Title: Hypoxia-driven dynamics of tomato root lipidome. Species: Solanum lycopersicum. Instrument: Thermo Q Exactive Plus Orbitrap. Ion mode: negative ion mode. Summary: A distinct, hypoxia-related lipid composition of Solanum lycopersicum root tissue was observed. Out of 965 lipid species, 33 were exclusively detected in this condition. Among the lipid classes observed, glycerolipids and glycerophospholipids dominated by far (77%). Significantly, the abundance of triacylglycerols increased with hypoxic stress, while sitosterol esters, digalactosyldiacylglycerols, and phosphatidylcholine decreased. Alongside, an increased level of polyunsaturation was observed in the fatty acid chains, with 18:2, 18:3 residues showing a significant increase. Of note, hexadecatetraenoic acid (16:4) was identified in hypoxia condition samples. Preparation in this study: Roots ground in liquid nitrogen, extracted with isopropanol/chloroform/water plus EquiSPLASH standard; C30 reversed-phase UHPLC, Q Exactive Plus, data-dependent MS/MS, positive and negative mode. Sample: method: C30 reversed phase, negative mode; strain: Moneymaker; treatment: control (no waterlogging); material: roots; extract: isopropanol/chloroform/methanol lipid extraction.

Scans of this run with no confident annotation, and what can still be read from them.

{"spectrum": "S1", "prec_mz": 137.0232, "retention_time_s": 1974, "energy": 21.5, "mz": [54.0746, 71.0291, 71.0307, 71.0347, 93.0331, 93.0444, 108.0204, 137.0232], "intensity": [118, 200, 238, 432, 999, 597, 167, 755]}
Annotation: Neutral losses: CO2 to 93.0331. No formula scored well. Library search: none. The spectrum may be mixed.

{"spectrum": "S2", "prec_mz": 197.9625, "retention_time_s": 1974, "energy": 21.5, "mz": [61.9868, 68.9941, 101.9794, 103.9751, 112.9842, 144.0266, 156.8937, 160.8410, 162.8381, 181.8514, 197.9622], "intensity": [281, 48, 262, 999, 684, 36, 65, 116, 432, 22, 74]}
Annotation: Reads as inorganic or metal-containing ion. Confidence 0.80.

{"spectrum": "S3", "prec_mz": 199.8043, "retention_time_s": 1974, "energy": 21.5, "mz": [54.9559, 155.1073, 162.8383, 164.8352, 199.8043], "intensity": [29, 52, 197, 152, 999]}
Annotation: Reads as inorganic or metal-containing ion. This scan alone may not settle the call. Confidence 0.78.

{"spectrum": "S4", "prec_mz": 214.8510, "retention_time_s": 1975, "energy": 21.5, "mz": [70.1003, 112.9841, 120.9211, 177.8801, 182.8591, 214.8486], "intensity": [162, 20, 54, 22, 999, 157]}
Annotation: Reads as inorganic or metal-containing ion. This scan alone may not settle the call. Confidence 0.78. The spectrum may be mixed.

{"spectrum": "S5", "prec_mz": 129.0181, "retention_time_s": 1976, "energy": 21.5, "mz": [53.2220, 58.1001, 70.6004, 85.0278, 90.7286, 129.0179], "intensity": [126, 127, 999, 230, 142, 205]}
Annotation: Reads as inorganic or metal-containing ion. This scan alone may not settle the call. Confidence 0.78. The spectrum may be mixed.

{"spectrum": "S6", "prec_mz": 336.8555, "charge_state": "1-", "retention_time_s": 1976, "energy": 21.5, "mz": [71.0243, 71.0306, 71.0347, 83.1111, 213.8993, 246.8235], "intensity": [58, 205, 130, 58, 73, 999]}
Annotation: Reads as inorganic or metal-containing ion. Confidence 0.80.

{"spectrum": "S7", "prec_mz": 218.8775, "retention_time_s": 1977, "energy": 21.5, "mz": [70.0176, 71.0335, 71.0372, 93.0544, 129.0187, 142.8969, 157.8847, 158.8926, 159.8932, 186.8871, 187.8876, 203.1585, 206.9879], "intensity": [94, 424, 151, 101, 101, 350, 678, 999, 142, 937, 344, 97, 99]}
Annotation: Reads as inorganic or metal-containing ion. Confidence 0.80.

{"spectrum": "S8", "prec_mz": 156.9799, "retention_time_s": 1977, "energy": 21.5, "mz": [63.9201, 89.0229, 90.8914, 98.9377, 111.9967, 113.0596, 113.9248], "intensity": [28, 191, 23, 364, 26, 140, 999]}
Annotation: Reads as inorganic or metal-containing ion. Confidence 0.80.

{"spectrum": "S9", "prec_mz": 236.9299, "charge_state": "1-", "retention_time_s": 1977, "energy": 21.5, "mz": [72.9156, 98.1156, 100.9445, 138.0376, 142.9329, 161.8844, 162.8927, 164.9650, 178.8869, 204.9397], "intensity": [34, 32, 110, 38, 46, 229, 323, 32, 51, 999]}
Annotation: Reads as inorganic or metal-containing ion. Confidence 0.80.

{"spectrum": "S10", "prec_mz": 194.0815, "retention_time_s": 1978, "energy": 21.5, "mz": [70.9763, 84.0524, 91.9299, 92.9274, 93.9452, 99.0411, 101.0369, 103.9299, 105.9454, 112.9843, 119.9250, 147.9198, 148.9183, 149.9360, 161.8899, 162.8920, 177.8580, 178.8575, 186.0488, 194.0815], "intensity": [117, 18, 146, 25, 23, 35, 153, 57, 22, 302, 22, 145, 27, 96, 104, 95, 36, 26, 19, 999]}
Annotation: Reads as inorganic or metal-containing ion. This scan alone may not settle the call. Confidence 0.78. The spectrum may be mixed.

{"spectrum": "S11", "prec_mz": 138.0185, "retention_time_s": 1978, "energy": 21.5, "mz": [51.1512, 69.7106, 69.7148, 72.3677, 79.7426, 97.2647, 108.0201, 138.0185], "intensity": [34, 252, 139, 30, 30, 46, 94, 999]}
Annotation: Reads as inorganic or metal-containing ion. This scan alone may not settle the call. Confidence 0.78.

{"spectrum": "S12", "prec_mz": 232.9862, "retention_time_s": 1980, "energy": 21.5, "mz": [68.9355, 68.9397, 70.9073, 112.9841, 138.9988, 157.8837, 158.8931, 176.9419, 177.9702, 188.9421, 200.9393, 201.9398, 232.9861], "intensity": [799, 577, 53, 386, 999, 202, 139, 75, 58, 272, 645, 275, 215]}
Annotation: Reads as inorganic or metal-containing ion. Confidence 0.80. The spectrum may be mixed.

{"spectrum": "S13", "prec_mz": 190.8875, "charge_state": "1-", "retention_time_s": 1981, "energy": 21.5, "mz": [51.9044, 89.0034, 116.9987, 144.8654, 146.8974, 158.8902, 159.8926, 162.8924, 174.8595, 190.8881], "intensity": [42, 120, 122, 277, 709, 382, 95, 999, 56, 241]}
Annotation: Reads as inorganic or metal-containing ion. Confidence 0.80.

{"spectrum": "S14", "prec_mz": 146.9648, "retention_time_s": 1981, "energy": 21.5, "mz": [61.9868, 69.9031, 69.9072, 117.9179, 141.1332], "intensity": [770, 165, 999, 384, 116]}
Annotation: Reads as inorganic or metal-containing ion. Confidence 0.80. The spectrum may be mixed.

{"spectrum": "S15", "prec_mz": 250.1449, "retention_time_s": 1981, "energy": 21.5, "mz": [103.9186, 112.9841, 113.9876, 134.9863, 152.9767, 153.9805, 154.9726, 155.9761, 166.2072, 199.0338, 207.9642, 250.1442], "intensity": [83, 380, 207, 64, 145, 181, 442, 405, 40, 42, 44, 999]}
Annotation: Reads as inorganic or metal-containing ion. Confidence 0.80. The spectrum may be mixed.

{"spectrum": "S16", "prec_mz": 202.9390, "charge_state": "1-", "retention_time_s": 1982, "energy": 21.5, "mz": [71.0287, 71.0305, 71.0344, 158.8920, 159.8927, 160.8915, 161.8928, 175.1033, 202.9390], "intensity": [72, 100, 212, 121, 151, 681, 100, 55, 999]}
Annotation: Reads as inorganic or metal-containing ion. Confidence 0.80.

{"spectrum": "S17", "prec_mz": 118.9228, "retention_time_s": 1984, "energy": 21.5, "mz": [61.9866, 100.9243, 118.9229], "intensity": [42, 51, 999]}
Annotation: Reads as inorganic or metal-containing ion. This scan alone may not settle the call. Confidence 0.78.

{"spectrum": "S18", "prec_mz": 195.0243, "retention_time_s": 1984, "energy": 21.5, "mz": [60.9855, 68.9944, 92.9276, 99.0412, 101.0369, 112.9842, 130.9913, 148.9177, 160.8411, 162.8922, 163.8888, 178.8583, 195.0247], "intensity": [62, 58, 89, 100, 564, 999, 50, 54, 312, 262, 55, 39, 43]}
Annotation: Reads as inorganic or metal-containing ion. Confidence 0.80. The spectrum may be mixed.

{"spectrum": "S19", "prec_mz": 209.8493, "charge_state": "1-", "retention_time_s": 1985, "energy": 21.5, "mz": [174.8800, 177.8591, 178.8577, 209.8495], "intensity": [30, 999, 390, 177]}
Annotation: Reads as inorganic or metal-containing ion. Confidence 0.80.
